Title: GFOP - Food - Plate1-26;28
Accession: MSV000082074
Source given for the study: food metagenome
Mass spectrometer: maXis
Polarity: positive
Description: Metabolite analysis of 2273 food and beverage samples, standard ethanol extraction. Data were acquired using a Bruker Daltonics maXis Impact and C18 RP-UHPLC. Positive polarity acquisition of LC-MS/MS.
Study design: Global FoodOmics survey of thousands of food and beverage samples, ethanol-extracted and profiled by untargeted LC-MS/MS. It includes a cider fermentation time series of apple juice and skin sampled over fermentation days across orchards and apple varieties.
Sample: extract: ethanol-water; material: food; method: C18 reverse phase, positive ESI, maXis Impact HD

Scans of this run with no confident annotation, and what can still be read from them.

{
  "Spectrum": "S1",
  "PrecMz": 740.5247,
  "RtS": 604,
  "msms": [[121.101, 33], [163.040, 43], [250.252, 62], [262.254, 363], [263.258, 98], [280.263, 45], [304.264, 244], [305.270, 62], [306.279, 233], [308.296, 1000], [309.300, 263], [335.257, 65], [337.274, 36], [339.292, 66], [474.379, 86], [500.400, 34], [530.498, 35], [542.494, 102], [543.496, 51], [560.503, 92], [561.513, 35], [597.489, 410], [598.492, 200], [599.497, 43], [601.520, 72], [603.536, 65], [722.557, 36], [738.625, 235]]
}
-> Tentatively CCC=CCC=CCC=CCCCCCCCC(=O)OCC(O)COP(=O)(O)OCCNC(=O)CCCCCCCC=CCCCCCCCC or a related isomer (C41H74NO8P, [M+H]+). Class: Glycerophospholipids. (p = 0.52).
Fragment ions: 603.536: C39H71O4+ (C2H4NO4P lost); 601.520: C39H69O4+ (C2H6NO4P lost); 339.292: C21H39O3+; 308.296: C20H38NO+; 306.279: C20H36NO+; 304.264: C20H34NO+; 262.254: C18H32N+; 163.040: C9H7O3+
Structure candidates for C41H74NO8P [M+H]+, most likely first: CCC=CCC=CCC=CCCCCCCCC(=O)OCC(O)COP(=O)(O)OCCNC(=O)CCCCCCCC=CCCCCCCCC, p=40%; something else, p=60%

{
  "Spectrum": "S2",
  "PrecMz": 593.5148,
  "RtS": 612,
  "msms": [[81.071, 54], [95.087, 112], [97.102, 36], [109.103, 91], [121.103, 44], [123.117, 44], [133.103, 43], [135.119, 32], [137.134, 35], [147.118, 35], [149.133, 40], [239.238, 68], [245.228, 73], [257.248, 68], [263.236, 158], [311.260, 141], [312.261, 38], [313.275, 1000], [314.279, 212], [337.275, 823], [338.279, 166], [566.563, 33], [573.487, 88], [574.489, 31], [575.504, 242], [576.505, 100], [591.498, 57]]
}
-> Tentative composition C37H69O5+.
Fragment ions: 575.504: C37H67O4+ (H2O lost); 337.275: C21H37O3+; 313.275: C19H37O3+; 311.260: C19H35O3+; 257.248: C16H33O2+; 245.228: C18H29+; 239.238: C16H31O+; 149.133: C11H17+; 133.103: C10H13+; 123.117: C9H15+; 109.103: C8H13+; 95.087: C7H11+; 81.071: C6H9+

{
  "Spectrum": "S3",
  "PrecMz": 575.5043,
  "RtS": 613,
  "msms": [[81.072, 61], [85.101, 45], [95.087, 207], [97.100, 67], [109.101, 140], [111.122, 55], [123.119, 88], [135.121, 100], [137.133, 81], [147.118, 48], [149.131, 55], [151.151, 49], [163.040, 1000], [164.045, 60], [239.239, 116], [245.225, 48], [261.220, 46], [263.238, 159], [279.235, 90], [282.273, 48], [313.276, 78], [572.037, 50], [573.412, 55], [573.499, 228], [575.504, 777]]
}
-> Tentative composition C37H67O4+. (p = 0.56).
Fragment ions: 313.276: C19H37O3+; 279.235: C18H31O2+; 263.238: C18H31O+; 239.239: C16H31O+; 163.040: C9H7O3+; 147.118: C11H15+; 137.133: C10H17+; 109.101: C8H13+; 95.087: C7H11+

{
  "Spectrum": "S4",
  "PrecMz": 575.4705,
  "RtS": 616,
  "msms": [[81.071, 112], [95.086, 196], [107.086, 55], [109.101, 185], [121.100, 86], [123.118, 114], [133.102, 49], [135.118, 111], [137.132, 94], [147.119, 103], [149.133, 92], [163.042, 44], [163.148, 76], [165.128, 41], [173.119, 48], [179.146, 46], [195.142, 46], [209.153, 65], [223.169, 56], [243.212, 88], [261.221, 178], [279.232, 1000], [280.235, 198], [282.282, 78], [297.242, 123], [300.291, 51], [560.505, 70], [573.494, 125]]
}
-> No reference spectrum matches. Formula: undetermined. Low-mass fragments fit 149.133 C11H17+, 135.118 C10H15+, 123.118 C9H15+, 109.101 C8H13+, 107.086 C8H11+, 95.086 C7H11+.

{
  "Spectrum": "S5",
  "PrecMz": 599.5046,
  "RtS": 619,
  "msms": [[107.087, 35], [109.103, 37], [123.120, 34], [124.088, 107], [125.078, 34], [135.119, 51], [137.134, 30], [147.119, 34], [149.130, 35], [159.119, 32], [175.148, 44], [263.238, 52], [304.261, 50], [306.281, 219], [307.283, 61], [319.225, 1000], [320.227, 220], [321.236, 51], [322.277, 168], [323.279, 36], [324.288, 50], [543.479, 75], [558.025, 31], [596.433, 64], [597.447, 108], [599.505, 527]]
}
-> Tentative composition C39H67O4+. This scan alone may not settle the call.

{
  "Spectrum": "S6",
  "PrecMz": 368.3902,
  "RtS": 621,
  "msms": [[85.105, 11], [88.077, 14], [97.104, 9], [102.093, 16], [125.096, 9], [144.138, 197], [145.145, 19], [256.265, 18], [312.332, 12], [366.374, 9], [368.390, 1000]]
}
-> Ion formula C24H50NO+; adduct and structure open. This scan alone may not settle the call. (p = 0.98).
Fragment ions: 368.390: precursor; 256.265: C16H34NO+ (C8H16 lost); 144.138: C8H18NO+; 102.093: C5H12NO+; 88.077: C4H10NO+
Structure candidates, most likely first: cethexonium, CCCCCCCCCCCCCCCC[N+](C)(C)C1CCCCC1O as [M]+, p=28%; N-octylhexadecanamide, CCCCCCCCCCCCCCCC(=O)NCCCCCCCC as [M+H]+, p=9%; N-(2-ethylhexyl)hexadecanamide, CCCCCCCCCCCCCCCC(=O)NCC(CC)CCCC as [M+H]+, p=8%; 14-methyl-N-octylpentadecanamide, CCCCCCCCNC(=O)CCCCCCCCCCCCC(C)C as [M+H]+, p=6%; something else, p=49%

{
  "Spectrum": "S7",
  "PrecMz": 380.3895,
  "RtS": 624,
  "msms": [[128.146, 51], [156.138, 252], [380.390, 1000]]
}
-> Ion formula C25H50NO+; adduct and structure open. This scan alone may not settle the call. (p = 0.94).
Fragment ions: 380.390: precursor; 156.138: C9H18NO+

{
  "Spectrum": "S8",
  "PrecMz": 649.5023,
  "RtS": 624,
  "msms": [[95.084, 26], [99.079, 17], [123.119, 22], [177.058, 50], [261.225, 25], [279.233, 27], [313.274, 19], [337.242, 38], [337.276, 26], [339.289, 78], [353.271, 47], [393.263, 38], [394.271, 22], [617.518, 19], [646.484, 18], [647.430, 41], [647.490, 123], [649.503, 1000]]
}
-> Tentative composition C37H70NaO7+.

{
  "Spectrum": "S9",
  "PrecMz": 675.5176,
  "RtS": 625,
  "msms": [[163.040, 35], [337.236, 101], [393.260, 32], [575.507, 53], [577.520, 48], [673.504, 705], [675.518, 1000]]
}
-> Tentative composition C39H72NaO7+.

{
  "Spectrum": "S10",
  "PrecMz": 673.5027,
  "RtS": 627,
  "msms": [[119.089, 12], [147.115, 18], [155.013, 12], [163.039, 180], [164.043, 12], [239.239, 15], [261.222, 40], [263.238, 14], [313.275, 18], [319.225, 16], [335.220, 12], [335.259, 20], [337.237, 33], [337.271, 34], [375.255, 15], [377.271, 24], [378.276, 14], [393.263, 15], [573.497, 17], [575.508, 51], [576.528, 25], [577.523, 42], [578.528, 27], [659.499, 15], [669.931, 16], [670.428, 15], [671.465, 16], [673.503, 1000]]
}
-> Tentative composition C39H70NaO7+.
Fragment ions: 673.503: precursor; 577.523: C37H69O4+ (C2HNaO3 lost); 575.508: C37H67O4+ (C2H3NaO3 lost); 393.263: C21H38NaO5+; 377.271: C23H37O4+; 375.255: C23H35O4+; 337.237: C18H34NaO4+; 335.220: C18H32NaO4+; 319.225: C18H32NaO3+; 313.275: C19H37O3+; 263.238: C18H31O+; 261.222: C18H29O+; 239.239: C16H31O+; 163.039: C9H7O3+

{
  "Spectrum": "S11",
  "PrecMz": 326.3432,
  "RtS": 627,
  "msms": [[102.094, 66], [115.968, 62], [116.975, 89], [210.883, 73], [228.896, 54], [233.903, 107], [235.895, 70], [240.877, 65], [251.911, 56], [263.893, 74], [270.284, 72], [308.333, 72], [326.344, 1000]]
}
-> Tentative composition C21H44NO+. This scan alone may not settle the call.

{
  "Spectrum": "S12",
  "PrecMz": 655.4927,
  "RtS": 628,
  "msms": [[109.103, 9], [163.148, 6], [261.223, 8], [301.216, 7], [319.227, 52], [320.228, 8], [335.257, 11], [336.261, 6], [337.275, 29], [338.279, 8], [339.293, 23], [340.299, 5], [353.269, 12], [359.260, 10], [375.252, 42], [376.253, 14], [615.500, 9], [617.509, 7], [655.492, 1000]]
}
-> Tentative composition C39H68NaO6+.
Fragment ions: 655.492: precursor; 375.252: C21H36NaO4+; 359.260: C23H35O3+; 353.269: C19H38NaO4+; 335.257: C19H36NaO3+; 319.227: C18H32NaO3+; 301.216: C18H30NaO2+; 261.223: C18H29O+

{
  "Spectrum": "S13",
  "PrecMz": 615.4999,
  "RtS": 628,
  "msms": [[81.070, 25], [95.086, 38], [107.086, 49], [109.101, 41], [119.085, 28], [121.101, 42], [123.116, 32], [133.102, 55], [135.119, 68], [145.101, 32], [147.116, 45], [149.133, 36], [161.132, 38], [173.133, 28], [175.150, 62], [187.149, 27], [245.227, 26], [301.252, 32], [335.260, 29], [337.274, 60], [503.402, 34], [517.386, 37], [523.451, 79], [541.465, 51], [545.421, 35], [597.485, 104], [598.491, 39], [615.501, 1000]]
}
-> Ion formula C39H67O5+; adduct and structure open. This scan alone may not settle the call.

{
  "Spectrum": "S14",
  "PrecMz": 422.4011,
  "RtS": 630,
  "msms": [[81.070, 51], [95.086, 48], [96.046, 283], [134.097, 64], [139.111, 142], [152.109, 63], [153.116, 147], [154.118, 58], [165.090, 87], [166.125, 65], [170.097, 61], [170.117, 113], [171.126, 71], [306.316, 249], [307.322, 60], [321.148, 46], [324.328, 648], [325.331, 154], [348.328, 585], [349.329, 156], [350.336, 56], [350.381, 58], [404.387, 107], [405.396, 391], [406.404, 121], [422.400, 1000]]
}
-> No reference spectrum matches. Formula: undetermined. Low-mass fragments fit 134.097 C9H12N+, 96.046 C5H6NO+, 95.086 C7H11+, 81.070 C6H9+.

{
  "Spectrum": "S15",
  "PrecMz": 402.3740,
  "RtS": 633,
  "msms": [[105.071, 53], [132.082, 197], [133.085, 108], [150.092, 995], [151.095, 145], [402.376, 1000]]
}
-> Ion C27H48NO+, likely [M+H]+ of C27H47NO; structure open. (p = 0.78).
Fragment ions: 402.376: precursor; 150.092: C9H12NO+; 132.082: C9H10N+; 105.071: C8H9+
Structure candidates for C27H47NO [M+H]+, most likely first: N-octadecyl-3-phenylpropanamide, CCCCCCCCCCCCCCCCCCNC(=O)CCc1ccccc1, p=18%; CCCCCCCCCCCCCCCCCCNC(=O)c1ccc(CC)cc1 (in silico), p=11%; something else, p=71%
